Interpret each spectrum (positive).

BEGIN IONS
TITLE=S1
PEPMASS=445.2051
333.0802 52 C11H18NaO10+
334.0835 6
445.2048 100 C19H34NaO10+ precursor
END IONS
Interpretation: Tentatively 1-Octen-3-yl primeveroside, C=CC(CCCCC)OC1OC(COC2OCC(O)C(O)C2O)C(O)C(O)C1O or a related isomer (C19H34O10, [M+Na]+). Likely class: Fatty Acyls. This scan alone may not settle the call. Eluted at 4.3 min.
Possible structures for C19H34O10 [M+Na]+ (probability): 0.30 1-Octen-3-yl primeveroside, C=CC(CCCCC)OC1OC(COC2OCC(O)C(O)C2O)C(O)C(O)C1O; 0.70 something else

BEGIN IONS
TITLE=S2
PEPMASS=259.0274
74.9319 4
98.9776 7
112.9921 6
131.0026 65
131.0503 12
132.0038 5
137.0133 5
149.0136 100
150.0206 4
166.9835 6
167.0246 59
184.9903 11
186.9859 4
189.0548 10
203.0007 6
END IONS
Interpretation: Reads as metal adduct ion. Eluted at 4.7 min.

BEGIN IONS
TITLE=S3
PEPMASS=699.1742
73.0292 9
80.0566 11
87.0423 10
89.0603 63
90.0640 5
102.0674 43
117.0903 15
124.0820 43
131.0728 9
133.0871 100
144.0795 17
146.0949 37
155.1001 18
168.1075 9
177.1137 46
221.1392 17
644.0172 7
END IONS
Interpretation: Small ions: 89.0603 C4H9O2+, 73.0292 C3H5O2+. Possible markers: 89.0603 (polyethylene glycol unit). Formula: undetermined. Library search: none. Eluted at 5.3 min.

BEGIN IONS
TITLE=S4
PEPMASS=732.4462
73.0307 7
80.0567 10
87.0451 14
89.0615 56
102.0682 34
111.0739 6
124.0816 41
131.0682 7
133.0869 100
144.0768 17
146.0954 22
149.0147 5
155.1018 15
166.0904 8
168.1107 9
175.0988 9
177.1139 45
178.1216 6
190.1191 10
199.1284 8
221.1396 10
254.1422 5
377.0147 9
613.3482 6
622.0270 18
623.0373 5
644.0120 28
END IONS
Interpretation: Small ions: 144.0768 C5H10N3O2+, 89.0615 C4H9O2+, 87.0451 C4H7O2+. Possible markers: 89.0615 (polyethylene glycol unit). Formula: undetermined. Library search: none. Eluted at 5.3 min.

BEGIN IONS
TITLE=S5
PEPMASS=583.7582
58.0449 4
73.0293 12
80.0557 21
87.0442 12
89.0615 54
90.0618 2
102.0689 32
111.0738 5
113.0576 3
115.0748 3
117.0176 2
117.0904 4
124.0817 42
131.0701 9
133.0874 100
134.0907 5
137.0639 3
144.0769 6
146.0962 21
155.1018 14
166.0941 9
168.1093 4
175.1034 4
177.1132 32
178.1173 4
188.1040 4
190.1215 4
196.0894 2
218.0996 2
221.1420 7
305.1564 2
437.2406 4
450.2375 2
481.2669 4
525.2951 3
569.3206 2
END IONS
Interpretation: Small ions: 144.0769 C5H10N3O2+, 89.0615 C4H9O2+, 87.0442 C4H7O2+, 73.0293 C3H5O2+. Possible markers: 89.0615 (polyethylene glycol unit). Formula: undetermined. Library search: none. Eluted at 5.3 min.

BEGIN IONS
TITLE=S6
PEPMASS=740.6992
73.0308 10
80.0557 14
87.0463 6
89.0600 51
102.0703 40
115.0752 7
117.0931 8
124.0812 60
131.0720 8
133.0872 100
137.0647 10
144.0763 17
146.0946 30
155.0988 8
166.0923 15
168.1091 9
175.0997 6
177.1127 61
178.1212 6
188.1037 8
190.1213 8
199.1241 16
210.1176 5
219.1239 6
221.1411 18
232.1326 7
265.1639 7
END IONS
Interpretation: Small ions: 117.0931 C6H13O2+, 89.0600 C4H9O2+, 87.0463 C4H7O2+. Possible markers: 89.0600 (polyethylene glycol unit). Formula: undetermined. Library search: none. Eluted at 5.3 min.

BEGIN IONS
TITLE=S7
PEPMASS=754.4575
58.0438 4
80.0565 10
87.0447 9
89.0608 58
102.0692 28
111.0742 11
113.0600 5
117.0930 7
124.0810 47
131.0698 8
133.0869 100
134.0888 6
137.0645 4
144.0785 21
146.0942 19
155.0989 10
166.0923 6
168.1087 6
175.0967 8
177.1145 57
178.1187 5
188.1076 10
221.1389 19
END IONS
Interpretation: Small ions: 117.0930 C6H13O2+, 89.0608 C4H9O2+, 87.0447 C4H7O2+. Possible markers: 89.0608 (polyethylene glycol unit). Formula: undetermined. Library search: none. Eluted at 5.4 min.

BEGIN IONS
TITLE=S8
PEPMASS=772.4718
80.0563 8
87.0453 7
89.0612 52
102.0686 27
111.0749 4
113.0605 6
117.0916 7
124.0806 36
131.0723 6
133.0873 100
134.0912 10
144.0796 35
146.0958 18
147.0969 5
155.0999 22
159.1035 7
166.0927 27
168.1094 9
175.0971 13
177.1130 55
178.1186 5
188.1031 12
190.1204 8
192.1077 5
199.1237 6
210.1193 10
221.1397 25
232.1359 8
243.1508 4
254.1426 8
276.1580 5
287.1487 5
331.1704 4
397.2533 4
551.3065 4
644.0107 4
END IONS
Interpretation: Small ions: 89.0612 C4H9O2+, 87.0453 C4H7O2+. Possible markers: 89.0612 (polyethylene glycol unit). Formula: undetermined. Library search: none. Eluted at 5.4 min.

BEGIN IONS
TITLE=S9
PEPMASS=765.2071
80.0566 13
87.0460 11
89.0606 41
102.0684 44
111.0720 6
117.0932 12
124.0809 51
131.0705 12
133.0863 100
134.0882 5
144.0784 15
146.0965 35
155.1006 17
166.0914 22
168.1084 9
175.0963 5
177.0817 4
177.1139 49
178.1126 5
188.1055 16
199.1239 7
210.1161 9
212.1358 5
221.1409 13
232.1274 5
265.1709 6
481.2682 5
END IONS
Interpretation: Small ions: 117.0932 C6H13O2+, 89.0606 C4H9O2+, 87.0460 C4H7O2+. Possible markers: 89.0606 (polyethylene glycol unit). Formula: undetermined. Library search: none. Eluted at 5.4 min.

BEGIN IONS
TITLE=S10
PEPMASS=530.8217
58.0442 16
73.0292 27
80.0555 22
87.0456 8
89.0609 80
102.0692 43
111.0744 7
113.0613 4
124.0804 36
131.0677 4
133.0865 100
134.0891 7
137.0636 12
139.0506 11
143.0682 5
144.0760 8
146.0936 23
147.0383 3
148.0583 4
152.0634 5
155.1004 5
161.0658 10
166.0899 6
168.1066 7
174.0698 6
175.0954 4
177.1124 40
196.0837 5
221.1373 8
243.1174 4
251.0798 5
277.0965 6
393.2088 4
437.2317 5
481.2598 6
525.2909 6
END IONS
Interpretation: Small ions: 89.0609 C4H9O2+, 87.0456 C4H7O2+, 73.0292 C3H5O2+. Possible markers: 89.0609 (polyethylene glycol unit). Formula: undetermined. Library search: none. Eluted at 5.4 min.

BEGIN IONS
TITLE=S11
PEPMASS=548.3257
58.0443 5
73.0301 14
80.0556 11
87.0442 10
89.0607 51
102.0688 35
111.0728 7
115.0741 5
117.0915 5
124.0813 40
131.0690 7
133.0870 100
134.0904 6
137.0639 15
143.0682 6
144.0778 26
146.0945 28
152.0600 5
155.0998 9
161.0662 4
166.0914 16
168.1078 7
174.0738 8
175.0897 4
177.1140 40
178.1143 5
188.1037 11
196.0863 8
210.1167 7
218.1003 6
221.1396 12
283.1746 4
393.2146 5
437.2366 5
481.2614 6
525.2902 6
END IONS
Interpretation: Small ions: 89.0607 C4H9O2+, 87.0442 C4H7O2+, 73.0301 C3H5O2+. Possible markers: 89.0607 (polyethylene glycol unit). Formula: undetermined. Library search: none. Eluted at 5.4 min.

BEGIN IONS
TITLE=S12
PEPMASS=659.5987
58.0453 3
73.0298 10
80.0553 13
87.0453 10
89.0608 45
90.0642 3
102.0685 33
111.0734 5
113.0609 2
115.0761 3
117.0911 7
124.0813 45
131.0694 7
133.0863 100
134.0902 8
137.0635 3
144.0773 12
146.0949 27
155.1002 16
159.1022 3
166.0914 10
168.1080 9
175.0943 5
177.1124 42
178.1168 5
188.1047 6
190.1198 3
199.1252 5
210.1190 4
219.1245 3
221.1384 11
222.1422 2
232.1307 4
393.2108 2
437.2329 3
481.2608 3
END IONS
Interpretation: Small ions: 89.0608 C4H9O2+, 87.0453 C4H7O2+, 73.0298 C3H5O2+. Possible markers: 89.0608 (polyethylene glycol unit). Formula: undetermined. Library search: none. Eluted at 5.4 min.

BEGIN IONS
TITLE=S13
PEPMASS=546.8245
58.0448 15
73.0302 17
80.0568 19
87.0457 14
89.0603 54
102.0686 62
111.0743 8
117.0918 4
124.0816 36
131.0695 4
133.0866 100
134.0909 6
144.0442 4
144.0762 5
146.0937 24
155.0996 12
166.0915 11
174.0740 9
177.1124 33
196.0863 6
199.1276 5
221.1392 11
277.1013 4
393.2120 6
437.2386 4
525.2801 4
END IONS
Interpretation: Small ions: 89.0603 C4H9O2+, 87.0457 C4H7O2+, 73.0302 C3H5O2+. Possible markers: 89.0603 (polyethylene glycol unit). Formula: undetermined. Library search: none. Eluted at 5.4 min.

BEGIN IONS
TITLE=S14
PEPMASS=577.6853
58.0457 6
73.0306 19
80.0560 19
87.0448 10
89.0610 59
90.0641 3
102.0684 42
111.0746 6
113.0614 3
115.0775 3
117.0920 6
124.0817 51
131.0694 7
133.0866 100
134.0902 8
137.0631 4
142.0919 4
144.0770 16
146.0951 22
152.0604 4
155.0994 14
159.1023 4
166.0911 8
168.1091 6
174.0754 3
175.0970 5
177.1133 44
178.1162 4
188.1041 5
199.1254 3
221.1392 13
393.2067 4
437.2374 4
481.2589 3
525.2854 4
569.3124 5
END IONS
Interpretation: Small ions: 89.0610 C4H9O2+, 87.0448 C4H7O2+. Possible markers: 89.0610 (polyethylene glycol unit). Formula: undetermined. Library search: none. Eluted at 5.4 min.

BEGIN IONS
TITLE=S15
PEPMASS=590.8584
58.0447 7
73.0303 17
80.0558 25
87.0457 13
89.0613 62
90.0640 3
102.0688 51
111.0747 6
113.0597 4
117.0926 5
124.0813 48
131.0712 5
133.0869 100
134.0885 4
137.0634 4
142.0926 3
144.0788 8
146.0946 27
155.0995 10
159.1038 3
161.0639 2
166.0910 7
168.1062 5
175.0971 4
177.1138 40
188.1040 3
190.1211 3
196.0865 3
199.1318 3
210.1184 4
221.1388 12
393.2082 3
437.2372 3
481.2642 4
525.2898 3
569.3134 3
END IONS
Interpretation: Small ions: 89.0613 C4H9O2+, 87.0457 C4H7O2+, 73.0303 C3H5O2+. Possible markers: 89.0613 (polyethylene glycol unit). Formula: undetermined. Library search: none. Eluted at 5.5 min.

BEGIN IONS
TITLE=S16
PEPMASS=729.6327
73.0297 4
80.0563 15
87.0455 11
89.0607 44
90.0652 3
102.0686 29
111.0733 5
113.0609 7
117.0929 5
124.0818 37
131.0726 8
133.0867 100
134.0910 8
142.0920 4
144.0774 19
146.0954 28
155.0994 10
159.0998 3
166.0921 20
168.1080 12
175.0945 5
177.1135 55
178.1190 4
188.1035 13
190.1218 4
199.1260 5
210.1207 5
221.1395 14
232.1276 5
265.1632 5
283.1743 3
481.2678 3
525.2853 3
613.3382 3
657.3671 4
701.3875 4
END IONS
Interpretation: Small ions: 89.0607 C4H9O2+, 87.0455 C4H7O2+. Possible markers: 89.0607 (polyethylene glycol unit). Formula: undetermined. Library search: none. Eluted at 5.5 min.

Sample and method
Source given for the study: food metagenome
Acquired on: maXis
Material: food
Method: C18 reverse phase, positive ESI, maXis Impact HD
Extract: ethanol-water
Title: GFOP - Food - Plate1-26;28
